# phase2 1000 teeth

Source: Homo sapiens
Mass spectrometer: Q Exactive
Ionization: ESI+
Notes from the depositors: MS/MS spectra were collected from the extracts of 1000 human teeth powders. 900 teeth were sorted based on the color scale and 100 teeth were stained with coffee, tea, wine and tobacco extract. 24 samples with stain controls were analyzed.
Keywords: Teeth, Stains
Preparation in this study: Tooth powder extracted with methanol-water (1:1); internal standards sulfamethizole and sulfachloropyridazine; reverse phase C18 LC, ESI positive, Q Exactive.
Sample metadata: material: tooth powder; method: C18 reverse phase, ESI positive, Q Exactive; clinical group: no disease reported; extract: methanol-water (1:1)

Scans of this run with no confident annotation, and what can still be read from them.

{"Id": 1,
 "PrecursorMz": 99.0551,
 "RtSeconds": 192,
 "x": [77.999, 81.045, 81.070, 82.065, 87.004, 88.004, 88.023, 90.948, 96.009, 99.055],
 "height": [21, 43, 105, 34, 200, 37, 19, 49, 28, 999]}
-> Tentative composition C4H7N2O+.

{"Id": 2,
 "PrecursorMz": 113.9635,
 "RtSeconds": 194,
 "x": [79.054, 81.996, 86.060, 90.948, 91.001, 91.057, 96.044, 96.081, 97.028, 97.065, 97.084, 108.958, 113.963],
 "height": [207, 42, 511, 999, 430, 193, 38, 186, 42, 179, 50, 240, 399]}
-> Unassigned.

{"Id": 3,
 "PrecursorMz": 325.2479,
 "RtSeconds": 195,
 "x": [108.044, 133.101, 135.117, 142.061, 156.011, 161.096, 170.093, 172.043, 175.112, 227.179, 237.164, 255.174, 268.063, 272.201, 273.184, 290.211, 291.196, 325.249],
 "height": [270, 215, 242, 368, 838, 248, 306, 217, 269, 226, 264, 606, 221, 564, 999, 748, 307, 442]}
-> Losses from the precursor: H2O + NH3 to 290.211. Low-mass fragments fit 135.117 C10H15+, 133.101 C10H13+, 108.044 C6H6NO+.

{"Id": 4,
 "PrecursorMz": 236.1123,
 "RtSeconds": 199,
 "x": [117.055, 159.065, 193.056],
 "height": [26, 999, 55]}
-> [M+NH4]+ of C9H14O6; best candidate, uncertain: triacetin, CC(=O)OCC(COC(C)=O)OC(C)=O. Confidence 0.61.
Peak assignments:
- 159.065 C7H11O4+ (C2H7NO2 lost)
Ranked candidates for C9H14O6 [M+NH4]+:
- triacetin, CC(=O)OCC(COC(C)=O)OC(C)=O: 61%
- dimethyl 3-acetyloxypentanedioate, COC(=O)CC(CC(=O)OC)OC(C)=O: 3%
- something else: 36%

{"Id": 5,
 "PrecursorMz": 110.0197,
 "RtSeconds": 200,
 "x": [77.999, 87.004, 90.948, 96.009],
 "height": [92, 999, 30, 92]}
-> Reads as magnesium adduct ion (MgC2H4N3O+). Confidence 0.92.

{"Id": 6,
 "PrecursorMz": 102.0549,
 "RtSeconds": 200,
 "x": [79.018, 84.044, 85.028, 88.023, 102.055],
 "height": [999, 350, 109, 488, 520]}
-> C4H8NO2+; most likely C4H7NO2 as [M+H]+. No structure assigned. Some main peaks are unassigned, so the spectrum may be mixed.

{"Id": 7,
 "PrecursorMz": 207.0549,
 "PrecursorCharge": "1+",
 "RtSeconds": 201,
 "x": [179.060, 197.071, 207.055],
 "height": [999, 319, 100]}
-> Likely phenazine-1-carboxylic acid, O=C(O)c1cccc2nc3ccccc3nc12 (C13H8N2O2, [M+H-H2O]+). Confidence 0.80.
Peak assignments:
- 179.060 C12H7N2+ (CO lost)
- 207.055 C13H7N2O+ (precursor)
Ranked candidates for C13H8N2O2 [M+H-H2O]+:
- phenazine-1-carboxylic acid, O=C(O)c1cccc2nc3ccccc3nc12: 80%
- something else: 20%

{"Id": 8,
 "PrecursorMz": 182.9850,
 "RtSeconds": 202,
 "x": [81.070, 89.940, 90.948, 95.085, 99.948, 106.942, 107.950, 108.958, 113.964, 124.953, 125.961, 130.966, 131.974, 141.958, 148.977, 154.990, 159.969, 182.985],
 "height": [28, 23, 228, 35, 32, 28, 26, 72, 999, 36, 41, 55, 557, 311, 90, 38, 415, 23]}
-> Reads as inorganic or metal-containing ion. Confidence 0.80.

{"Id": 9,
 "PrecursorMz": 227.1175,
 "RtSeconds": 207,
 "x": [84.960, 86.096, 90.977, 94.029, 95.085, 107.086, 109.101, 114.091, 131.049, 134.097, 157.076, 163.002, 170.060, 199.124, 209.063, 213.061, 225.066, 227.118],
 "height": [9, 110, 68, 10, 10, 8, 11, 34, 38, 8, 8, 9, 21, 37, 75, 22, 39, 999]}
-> Tentative composition C14H15N2O+. This ion alone may not settle the call.

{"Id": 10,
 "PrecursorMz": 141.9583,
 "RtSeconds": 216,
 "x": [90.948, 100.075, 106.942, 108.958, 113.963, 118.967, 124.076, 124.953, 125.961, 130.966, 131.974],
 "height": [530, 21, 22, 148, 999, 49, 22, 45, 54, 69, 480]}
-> Reads as iron adduct ion (FeC3H4NO2+). Confidence 0.97.

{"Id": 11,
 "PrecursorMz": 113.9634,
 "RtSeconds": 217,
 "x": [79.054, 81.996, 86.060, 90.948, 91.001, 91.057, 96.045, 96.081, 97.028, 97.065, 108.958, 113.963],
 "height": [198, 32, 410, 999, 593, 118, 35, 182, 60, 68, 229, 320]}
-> Not annotated.

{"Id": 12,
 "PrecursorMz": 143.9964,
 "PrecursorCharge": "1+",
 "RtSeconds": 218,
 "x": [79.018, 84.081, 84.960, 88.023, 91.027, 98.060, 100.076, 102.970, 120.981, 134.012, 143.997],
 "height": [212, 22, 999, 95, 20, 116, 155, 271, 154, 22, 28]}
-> Reads as calcium adduct ion (CaC3H6NO3+). Confidence 0.58.

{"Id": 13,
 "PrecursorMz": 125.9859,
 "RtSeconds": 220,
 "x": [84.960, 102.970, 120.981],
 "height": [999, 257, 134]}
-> Reads as calcium adduct ion (CaC3H4NO2+). Confidence 0.65.

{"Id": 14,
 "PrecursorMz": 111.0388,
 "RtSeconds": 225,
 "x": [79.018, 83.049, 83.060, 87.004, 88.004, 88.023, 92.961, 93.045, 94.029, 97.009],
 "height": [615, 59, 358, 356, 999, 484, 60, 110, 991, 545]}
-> Not annotated.

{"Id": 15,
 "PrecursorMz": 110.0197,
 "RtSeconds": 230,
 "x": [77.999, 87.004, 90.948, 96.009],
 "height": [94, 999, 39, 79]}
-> Reads as magnesium adduct ion (MgC2H4N3O+). A better scan would help confirm this. Confidence 0.90.
